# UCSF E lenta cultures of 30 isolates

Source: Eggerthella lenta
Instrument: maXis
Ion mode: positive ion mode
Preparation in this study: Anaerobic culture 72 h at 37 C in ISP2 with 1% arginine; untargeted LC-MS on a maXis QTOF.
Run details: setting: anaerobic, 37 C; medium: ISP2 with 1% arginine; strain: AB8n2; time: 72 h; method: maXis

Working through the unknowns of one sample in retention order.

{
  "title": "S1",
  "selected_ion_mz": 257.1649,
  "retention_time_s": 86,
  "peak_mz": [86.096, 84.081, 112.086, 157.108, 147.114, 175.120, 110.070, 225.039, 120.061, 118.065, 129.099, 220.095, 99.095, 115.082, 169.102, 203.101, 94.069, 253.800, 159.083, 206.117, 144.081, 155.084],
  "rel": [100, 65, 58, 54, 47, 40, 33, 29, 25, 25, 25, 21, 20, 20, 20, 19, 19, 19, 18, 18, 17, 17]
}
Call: Fragments with one fitting formula: 169.102 C13H13+, 144.081 C10H10N+, 118.065 C8H8N+, 86.096 C5H12N+, 84.081 C5H10N+. Commonly read as 86.096 (leucine or isoleucine immonium), 84.081 (lysine or pipecolate immonium), though other structures fit.

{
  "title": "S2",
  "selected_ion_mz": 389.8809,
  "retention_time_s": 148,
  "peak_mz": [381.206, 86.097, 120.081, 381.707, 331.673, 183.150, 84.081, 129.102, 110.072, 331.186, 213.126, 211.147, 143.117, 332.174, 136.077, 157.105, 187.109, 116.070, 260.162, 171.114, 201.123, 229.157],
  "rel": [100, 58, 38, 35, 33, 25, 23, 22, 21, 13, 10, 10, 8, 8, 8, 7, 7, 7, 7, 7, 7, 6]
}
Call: Fragments with one fitting formula: 136.077 C8H10NO+, 120.081 C8H10N+, 116.070 C5H10NO2+, 86.097 C5H12N+, 84.081 C5H10N+. Commonly read as 120.081 (phenylalanine immonium), 86.097 (leucine or isoleucine immonium), 84.081 (lysine or pipecolate immonium), though other structures fit.

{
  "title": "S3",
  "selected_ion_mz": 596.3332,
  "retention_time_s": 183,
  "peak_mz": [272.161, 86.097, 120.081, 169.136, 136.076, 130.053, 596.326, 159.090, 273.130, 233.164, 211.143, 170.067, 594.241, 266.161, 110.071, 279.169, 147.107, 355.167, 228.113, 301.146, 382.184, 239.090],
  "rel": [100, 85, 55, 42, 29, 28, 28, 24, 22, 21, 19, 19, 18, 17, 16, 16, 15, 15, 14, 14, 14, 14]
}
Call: Fragments with one fitting formula: 136.076 C8H10NO+, 120.081 C8H10N+, 110.071 C5H8N3+, 86.097 C5H12N+. Commonly read as 136.076 (tyrosine immonium), 120.081 (phenylalanine immonium), 110.071 (histidine immonium), though other structures fit.

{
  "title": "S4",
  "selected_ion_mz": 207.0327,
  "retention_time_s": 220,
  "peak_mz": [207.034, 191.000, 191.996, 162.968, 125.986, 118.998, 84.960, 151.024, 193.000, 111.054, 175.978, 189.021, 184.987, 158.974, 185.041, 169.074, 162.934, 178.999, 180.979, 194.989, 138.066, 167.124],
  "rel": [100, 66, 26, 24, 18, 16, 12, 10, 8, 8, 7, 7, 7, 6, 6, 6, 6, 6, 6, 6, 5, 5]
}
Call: Losses from the precursor: H2O to 189.021.

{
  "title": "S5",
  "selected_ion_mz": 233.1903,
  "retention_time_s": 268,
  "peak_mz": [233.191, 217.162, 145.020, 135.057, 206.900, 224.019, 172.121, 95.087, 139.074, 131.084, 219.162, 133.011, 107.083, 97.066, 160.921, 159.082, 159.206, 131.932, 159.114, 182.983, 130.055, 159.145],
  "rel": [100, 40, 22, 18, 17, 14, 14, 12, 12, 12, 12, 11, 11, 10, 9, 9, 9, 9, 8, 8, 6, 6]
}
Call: Tentative composition C16H25O+. This spectrum alone may not be enough to confirm it. Some main peaks are unassigned, so the spectrum may be mixed.

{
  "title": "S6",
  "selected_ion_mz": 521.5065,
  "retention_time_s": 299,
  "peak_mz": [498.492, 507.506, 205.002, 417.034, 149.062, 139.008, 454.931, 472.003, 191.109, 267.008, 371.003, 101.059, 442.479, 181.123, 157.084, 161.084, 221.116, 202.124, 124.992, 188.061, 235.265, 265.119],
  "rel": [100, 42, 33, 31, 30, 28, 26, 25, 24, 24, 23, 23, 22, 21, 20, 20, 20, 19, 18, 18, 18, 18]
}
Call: No annotation.

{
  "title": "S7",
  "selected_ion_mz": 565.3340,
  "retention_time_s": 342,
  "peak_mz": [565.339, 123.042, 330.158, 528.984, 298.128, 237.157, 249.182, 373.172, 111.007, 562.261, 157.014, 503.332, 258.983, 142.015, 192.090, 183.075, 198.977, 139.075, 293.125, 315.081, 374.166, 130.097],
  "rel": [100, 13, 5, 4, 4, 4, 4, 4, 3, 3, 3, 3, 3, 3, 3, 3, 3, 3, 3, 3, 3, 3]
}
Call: Fragments with one fitting formula: 142.015 C5H4NO4+, 111.007 C5H3O3+.

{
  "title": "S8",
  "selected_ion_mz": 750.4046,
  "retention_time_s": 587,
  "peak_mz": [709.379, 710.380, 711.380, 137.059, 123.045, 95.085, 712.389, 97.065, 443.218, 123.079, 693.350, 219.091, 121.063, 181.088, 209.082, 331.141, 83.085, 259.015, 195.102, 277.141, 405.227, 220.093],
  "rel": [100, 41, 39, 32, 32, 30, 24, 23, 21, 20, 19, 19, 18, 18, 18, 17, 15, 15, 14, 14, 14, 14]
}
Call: Fragments with one fitting formula: 123.045 C7H7O2+, 95.085 C7H11+, 83.085 C6H11+.
